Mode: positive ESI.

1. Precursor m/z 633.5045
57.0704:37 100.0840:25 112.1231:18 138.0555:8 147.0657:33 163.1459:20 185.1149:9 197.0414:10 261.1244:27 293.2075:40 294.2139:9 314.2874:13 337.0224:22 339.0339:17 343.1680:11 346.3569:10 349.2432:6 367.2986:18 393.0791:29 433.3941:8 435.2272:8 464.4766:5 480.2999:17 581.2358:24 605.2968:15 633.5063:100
Ion formula probably C34H69N2O8+. This scan alone may not settle the call. It comes off at 21.9 min.

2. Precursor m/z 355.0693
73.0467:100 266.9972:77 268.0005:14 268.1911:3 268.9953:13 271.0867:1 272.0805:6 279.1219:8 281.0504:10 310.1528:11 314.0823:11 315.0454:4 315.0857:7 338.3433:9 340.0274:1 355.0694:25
Likely siloxane background ion. It comes off at 21.9 min.

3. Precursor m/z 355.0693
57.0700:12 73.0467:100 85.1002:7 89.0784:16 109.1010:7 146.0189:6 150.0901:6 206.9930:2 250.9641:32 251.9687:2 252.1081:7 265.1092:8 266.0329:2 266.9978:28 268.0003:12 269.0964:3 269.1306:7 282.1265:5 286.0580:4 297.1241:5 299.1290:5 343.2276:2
Likely siloxane background ion. It comes off at 21.9 min.

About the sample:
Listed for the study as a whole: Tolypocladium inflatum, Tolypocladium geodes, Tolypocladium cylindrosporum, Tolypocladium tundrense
MS platform: 6545 Q-TOF LC/MS
Preparation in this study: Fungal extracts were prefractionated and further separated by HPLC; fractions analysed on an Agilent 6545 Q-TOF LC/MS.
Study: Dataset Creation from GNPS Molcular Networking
